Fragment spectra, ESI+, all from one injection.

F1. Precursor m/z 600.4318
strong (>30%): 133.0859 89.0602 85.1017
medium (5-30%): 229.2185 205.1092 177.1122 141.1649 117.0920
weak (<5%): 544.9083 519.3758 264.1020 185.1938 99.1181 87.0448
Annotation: C29H62NO11+; most likely C29H58O11 as [M+NH4]+. No structure assigned. This scan alone may not settle the call. Eluted at 399 s.
Ranked candidates for C29H58O11 [M+NH4]+: CCCCCCCCCCCOCCOCCOCCOCCOCCOCCOCCOCCOCC(=O)O (in silico): 10%; something else: 90%
Peak formulas, by exact mass: m/z 85.1017 C6H13+; m/z 89.0602 C4H9O2+; m/z 117.0920 C6H13O2+; m/z 133.0859 C6H13O3+; m/z 141.1649 C10H21+; m/z 177.1122 C8H17O4+; m/z 205.1092 C9H17O5+; m/z 229.2185 C14H29O2+

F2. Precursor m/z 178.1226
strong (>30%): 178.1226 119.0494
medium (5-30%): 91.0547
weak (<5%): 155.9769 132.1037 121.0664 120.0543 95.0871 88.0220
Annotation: Composition C11H16NO+; not identified further. This scan alone may not settle the call. Eluted at 400 s.
Peak formulas, by exact mass: m/z 91.0547 C7H7+; m/z 119.0494 C8H7O+; m/z 178.1226 C11H16NO+ (precursor)

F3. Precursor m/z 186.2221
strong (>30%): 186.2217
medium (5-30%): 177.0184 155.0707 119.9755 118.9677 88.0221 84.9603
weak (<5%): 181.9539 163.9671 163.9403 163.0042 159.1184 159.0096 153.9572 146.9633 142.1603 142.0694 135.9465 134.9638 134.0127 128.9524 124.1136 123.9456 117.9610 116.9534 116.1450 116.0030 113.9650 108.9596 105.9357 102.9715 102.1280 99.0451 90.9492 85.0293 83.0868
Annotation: Composition C12H28N+; not identified further. Possibly formed in the source. Eluted at 400 s.

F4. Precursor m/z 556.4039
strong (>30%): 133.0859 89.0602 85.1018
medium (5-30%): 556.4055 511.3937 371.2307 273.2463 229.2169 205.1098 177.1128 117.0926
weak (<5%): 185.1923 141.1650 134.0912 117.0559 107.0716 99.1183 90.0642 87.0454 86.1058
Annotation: Ion formula probably C27H58NO10+. This scan alone may not settle the call. Eluted at 401 s.
Ranked candidates for C27H54O10 [M+NH4]+: CCCCCCCCCCCOCCOCCOCCOCCOCCOCCOCCOCC(=O)O: 28%; something else: 72%
Peak formulas, by exact mass: m/z 85.1018 C6H13+; m/z 89.0602 C4H9O2+; m/z 117.0926 C6H13O2+; m/z 133.0859 C6H13O3+; m/z 177.1128 C8H17O4+; m/z 205.1098 C9H17O5+; m/z 229.2169 C14H29O2+; m/z 371.2307 C16H35O9+; m/z 556.4055 C27H58NO10+ (precursor)

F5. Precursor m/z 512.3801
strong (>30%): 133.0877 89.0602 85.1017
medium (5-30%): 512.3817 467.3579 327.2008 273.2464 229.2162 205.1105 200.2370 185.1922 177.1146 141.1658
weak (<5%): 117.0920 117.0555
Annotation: Losses from the precursor: CH3NO to 467.3579. Low-mass fragments fit 141.1658 C10H21+, 89.0602 C4H9O2+, 85.1017 C6H13+. Commonly read as 89.0602 (polyethylene glycol unit), though other structures fit. Tentative formulas, best first: C25H54NO9+ 0.26. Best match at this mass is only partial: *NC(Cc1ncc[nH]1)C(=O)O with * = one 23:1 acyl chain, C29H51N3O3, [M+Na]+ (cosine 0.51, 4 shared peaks). Eluted at 404 s.

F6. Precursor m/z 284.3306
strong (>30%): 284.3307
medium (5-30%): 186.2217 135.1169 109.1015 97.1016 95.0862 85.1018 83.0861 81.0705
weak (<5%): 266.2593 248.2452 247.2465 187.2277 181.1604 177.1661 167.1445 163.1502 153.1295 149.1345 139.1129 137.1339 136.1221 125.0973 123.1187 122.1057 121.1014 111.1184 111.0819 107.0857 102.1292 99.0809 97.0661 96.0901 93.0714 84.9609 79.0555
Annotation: Ion formula probably C19H42N+. This scan alone may not settle the call. Eluted at 404 s.

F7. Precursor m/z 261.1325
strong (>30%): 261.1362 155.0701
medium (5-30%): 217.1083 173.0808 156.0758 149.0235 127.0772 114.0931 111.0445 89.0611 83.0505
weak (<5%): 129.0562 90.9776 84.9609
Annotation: Probably not a sample metabolite as such: magnesium adduct ion, MgC12H19N3O2+. Eluted at 404 s.

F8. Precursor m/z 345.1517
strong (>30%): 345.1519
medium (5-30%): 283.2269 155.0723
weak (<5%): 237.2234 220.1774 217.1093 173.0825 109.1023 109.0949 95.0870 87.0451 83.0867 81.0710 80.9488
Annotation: Composition C14H26NaO8+; not identified further. Likely class: Fatty Acyls. Another ion of the same compound would help confirm this. Eluted at 404 s.
Peak formulas, by exact mass: m/z 81.0710 C6H9+; m/z 83.0867 C6H11+; m/z 87.0451 C4H7O2+; m/z 95.0870 C7H11+; m/z 109.1023 C8H13+; m/z 155.0723 C8H11O3+; m/z 173.0825 C8H13O4+; m/z 217.1093 C10H17O5+; m/z 345.1519 C14H26NaO8+ (precursor)

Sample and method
Acquired on: Q Exactive
Preparation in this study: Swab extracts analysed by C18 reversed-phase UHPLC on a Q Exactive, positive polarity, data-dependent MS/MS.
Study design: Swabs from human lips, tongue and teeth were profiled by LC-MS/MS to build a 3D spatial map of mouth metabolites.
Run type: standard
Method: C18 RP-UHPLC, Q Exactive, positive mode
Project: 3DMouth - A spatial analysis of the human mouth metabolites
